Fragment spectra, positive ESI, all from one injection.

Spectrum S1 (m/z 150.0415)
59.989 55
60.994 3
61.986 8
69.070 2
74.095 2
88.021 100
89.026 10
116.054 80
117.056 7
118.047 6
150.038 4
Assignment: [M+H]+ of C5H11NS2, probably Diethyldithiocarbamic acid, CCN(CC)C(=S)S. Estimated probability 0.77. Observed at 9.0 min.
Assigned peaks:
m/z 59.989 CH2NS+ loss of C4H10S
m/z 88.021 C3H6NS+ loss of C2H6S
m/z 116.054 C5H10NS+ loss of H2S
Structure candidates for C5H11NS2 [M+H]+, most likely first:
0.77 Diethyldithiocarbamic acid, CCN(CC)C(=S)S
0.23 other

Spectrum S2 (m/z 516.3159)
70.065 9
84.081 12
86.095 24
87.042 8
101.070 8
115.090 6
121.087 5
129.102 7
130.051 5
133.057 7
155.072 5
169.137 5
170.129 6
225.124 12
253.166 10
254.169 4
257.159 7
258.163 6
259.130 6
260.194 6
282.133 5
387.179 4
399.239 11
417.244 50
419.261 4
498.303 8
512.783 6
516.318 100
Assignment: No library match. No formula scored well. Neutral losses: H2O to 498.303. By mass alone: 101.070 C4H9N2O+, 84.081 C5H10N+, 70.065 C4H8N+. Commonly read as 84.081 (lysine or pipecolate immonium), 70.065 (proline immonium), though other structures fit. Observed at 8.9 min.

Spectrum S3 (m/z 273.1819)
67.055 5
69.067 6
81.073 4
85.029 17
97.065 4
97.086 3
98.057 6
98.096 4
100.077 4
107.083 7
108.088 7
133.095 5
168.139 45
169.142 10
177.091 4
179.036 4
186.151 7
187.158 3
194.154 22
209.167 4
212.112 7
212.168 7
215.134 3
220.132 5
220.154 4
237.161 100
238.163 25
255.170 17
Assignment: Ion formula probably C13H25N2O4+. A better scan would help confirm this. Estimated probability 0.80. Observed at 10.8 min.
Assigned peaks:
m/z 67.055 C5H7+
m/z 97.065 C6H9O+ loss of C7H16N2O3
m/z 98.096 C6H12N+ loss of C7H13NO4
m/z 168.139 C10H18NO+ loss of C3H7NO3
m/z 194.154 C12H20NO+ loss of CH5NO3
m/z 220.132 C13H18NO2+ loss of 2 H2O + NH3
m/z 220.154 C10H22NO4+ loss of C3H3N
m/z 237.161 C13H21N2O2+ loss of 2 H2O
m/z 255.170 C13H23N2O3+ loss of H2O

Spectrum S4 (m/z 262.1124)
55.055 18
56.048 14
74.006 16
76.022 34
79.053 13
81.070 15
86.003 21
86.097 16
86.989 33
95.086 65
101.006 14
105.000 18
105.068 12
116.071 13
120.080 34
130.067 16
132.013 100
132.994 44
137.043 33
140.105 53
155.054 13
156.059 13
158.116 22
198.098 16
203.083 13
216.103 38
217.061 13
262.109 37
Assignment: Ion C11H20NO4S+, likely [M+H]+ of C11H19NO4S; structure open. Observed at 8.4 min.

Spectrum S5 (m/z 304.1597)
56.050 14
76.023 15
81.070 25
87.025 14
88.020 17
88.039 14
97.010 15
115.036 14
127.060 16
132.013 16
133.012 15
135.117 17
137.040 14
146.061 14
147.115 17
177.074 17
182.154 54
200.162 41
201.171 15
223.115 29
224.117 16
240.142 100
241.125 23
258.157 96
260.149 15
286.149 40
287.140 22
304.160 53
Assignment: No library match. No formula scored well. Neutral losses: CH2O2 + H2O to 240.142. By mass alone: 135.117 C10H15+, 88.039 C3H6NO2+, 81.070 C6H9+, 56.050 C3H6N+. Observed at 10.9 min.

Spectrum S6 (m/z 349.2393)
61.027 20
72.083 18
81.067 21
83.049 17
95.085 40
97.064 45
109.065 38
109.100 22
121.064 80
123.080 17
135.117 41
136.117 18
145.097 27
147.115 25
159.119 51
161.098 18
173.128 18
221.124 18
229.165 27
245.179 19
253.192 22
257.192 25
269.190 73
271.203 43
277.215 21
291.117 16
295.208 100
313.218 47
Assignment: Composition C21H33O4+; not identified further. Observed at 12.2 min.

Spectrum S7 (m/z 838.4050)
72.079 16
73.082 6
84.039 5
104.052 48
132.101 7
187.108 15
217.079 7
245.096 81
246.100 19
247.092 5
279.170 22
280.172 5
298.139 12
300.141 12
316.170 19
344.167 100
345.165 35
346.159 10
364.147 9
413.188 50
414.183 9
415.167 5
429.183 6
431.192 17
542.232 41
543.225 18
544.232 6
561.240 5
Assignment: Ion formula probably C38H60N7O12S+. Estimated probability 0.69. Observed at 12.4 min.
Assigned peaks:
m/z 104.052 C4H10NS+
m/z 187.108 C8H15N2O3+
m/z 217.079 C12H13N2S+
m/z 247.092 C9H15N2O6+
m/z 279.170 C15H23N2O3+
m/z 298.139 C13H20N3O5+

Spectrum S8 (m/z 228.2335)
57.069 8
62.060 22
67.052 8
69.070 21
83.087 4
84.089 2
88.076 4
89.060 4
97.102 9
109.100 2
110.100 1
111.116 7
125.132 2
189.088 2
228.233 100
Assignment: Ion formula probably C14H30NO+. The call may need more than this one scan. Estimated probability 0.84. Observed at 10.8 min.
Assigned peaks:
m/z 57.069 C4H9+ loss of C10H21NO
m/z 62.060 C2H8NO+ loss of C12H22
m/z 69.070 C5H9+ loss of C9H21NO
m/z 88.076 C4H10NO+ loss of C10H20
m/z 111.116 C8H15+ loss of C6H15NO
m/z 125.132 C9H17+ loss of C5H13NO
m/z 228.233 C14H30NO+ (precursor)

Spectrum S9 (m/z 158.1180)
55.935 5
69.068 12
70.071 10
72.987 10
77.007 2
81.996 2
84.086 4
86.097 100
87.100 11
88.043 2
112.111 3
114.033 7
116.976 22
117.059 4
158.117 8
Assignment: Ion C8H16NO2+, likely [M+H]+ of C8H15NO2; structure open. A better scan would help confirm this. Estimated probability 0.72. Observed at 9.4 min.
Assigned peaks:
m/z 86.097 C5H12N+ loss of C3H4O2
m/z 158.117 C8H16NO2+ (precursor)

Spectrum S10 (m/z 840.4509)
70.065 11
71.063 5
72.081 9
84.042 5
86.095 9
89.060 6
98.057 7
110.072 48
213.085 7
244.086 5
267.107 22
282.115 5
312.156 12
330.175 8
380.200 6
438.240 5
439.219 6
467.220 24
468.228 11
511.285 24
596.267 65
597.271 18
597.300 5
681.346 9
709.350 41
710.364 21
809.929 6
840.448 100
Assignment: Ion formula probably C37H62N9O13+. Estimated probability 0.62. Observed at 9.7 min.
Assigned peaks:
m/z 70.065 C4H8N+
m/z 72.081 C4H10N+
m/z 89.060 C4H9O2+
m/z 110.072 C5H8N3+
m/z 244.086 C16H10N3+
m/z 267.107 C10H19O8+
m/z 840.448 C37H62N9O13+ (precursor)

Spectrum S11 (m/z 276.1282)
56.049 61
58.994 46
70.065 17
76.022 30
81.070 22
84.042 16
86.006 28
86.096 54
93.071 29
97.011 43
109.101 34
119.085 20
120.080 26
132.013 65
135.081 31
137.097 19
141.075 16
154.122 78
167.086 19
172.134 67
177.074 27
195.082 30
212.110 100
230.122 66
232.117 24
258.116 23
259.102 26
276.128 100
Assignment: Ion C12H22NO4S+, likely [M+H]+ of C12H21NO4S; structure open. Likely class: Carboxylic acids and derivatives. Estimated probability 0.89. Observed at 9.3 min.
Assigned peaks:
m/z 56.049 C3H6N+
m/z 58.994 C2H3S+
m/z 70.065 C4H8N+
m/z 76.022 C2H6NS+
m/z 81.070 C6H9+ loss of C6H13NO4S
m/z 86.006 C3H4NS+ loss of C9H18O4
m/z 86.096 C5H12N+ loss of C7H10O4S
m/z 97.011 C5H5S+ loss of C7H17NO4
m/z 109.101 C8H13+ loss of C4H9NO4S
m/z 119.085 C9H11+ loss of C3H11NO4S
m/z 120.080 C8H10N+ loss of C4H12O4S
m/z 135.081 C9H11O+ loss of C3H11NO3S
m/z 154.122 C9H16NO+ loss of C3H6O3S
m/z 172.134 C9H18NO2+ loss of C3H4O2S
m/z 212.110 C11H18NOS+ loss of CH2O2 + H2O
m/z 230.122 C11H20NO2S+ loss of CH2O2
m/z 258.116 C12H20NO3S+ loss of H2O
m/z 276.128 C12H22NO4S+ (precursor)
Structure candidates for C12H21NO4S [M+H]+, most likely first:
0.53 2-(7-carboxyheptyl)-1,3-thiazolidine-4-carboxylic acid, O=C(O)CCCCCCCC1NC(C(=O)O)CS1
0.47 other

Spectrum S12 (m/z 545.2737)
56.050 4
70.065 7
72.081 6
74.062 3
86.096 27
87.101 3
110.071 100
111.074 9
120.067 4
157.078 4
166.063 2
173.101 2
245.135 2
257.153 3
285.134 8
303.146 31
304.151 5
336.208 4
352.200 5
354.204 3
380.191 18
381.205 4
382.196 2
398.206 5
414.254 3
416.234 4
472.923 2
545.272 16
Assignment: Ion C26H37N6O7+, likely [M+H]+ of C26H36N6O7; structure open. Estimated probability 0.87. Observed at 9.8 min.
Assigned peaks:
m/z 70.065 C4H8N+
m/z 72.081 C4H10N+
m/z 86.096 C5H12N+
m/z 110.071 C5H8N3+
m/z 303.146 C15H19N4O3+
m/z 380.191 C17H26N5O5+ loss of C9H11NO2
m/z 545.272 C26H37N6O7+ (precursor)

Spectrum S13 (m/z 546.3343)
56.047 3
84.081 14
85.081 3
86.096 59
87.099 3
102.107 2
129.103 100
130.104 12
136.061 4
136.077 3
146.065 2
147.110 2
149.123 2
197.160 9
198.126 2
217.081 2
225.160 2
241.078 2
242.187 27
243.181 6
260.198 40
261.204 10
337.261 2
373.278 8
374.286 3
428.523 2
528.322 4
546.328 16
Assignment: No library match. No formula scored well. By mass alone: 129.103 C6H13N2O+, 86.096 C5H12N+, 84.081 C5H10N+. Commonly read as 86.096 (leucine or isoleucine immonium), though other structures fit. Observed at 10.7 min.

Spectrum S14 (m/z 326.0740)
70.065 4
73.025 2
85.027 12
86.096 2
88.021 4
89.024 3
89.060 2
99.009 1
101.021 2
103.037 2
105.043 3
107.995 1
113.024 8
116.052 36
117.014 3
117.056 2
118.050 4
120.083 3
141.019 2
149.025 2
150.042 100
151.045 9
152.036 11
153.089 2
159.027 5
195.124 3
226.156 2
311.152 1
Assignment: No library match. Ranked ion formulas (unconfirmed): C13H17N3O3PS+ 0.11. By mass alone: 113.024 C5H5O3+. Observed at 9.0 min.

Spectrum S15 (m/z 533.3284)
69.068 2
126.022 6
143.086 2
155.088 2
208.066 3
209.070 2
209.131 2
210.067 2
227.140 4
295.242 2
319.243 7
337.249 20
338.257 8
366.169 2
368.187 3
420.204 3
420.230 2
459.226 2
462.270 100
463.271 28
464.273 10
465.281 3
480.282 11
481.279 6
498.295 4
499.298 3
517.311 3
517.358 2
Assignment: Composition C26H49N2O7S+; not identified further. Observed at 12.4 min.

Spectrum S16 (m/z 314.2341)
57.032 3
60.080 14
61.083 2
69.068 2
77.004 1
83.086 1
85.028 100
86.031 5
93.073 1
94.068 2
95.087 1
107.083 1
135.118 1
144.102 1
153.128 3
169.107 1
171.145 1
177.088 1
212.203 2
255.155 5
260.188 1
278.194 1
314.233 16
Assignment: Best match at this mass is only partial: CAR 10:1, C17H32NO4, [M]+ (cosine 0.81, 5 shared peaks). Ranked ion formulas (unconfirmed): C17H32NO4+ 0.32. By mass alone: 85.028 C4H5O2+. Commonly read as 85.028 (the acylcarnitine marker), though other structures fit. Observed at 12.8 min.

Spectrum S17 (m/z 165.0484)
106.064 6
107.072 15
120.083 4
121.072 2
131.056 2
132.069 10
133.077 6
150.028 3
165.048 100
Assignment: Ion formula probably C8H9N2S+. The call may need more than this one scan. Estimated probability 0.55. Observed at 10.0 min.
Assigned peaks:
m/z 106.064 C7H8N+ loss of CHNS
m/z 107.072 C7H9N+•
m/z 132.069 C8H8N2+•
m/z 133.077 C8H9N2+ loss of S
m/z 165.048 C8H9N2S+ (precursor)
Structure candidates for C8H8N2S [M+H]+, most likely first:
0.09 5-methyl-1,3-dihydrobenzimidazole-2-thione, Cc1ccc2[nH]c(=S)[nH]c2c1
0.05 4-methyl-1,3-dihydrobenzimidazole-2-thione, Cc1cccc2[nH]c(=S)[nH]c12
0.04 1-Methyl-1,3-dihydro-2H-benzimidazole-2-thione, Cn1c(=S)[nH]c2ccccc21
0.82 other

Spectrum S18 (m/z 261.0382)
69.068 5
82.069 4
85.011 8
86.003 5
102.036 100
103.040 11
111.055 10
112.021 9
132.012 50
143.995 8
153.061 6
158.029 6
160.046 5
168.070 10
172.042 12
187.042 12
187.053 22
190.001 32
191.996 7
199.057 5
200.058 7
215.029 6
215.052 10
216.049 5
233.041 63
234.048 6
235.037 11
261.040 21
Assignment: Ion formula probably C9H13N2O3S2+. A better scan would help confirm this. Estimated probability 0.69. Observed at 9.1 min.
Assigned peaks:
m/z 85.011 C4H5S+ loss of C5H8N2O3S
m/z 102.036 C4H8NS+ loss of C5H5NO3S
m/z 111.055 C5H7N2O+ loss of C4H6O2S2
m/z 112.021 C5H6NS+ loss of C4H7NO3S
m/z 132.012 C4H6NO2S+ loss of C5H7NOS
m/z 172.042 C7H10NO2S+ loss of C2H3NOS
m/z 187.042 C8H11O3S+ loss of CH2N2S
m/z 187.053 C7H11N2O2S+ loss of C2H2OS
m/z 233.041 C8H13N2O2S2+ loss of CO

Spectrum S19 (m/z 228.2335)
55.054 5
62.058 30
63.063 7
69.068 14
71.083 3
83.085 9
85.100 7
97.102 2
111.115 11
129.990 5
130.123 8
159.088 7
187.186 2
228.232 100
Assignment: Composition C14H30NO+; not identified further. A better scan would help confirm this. Observed at 10.2 min.

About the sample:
Organism: Homo sapiens
Instrument: 6545 Q-TOF LC/MS
Run details: strain: A549; material: lung cancer cell lysate
Project: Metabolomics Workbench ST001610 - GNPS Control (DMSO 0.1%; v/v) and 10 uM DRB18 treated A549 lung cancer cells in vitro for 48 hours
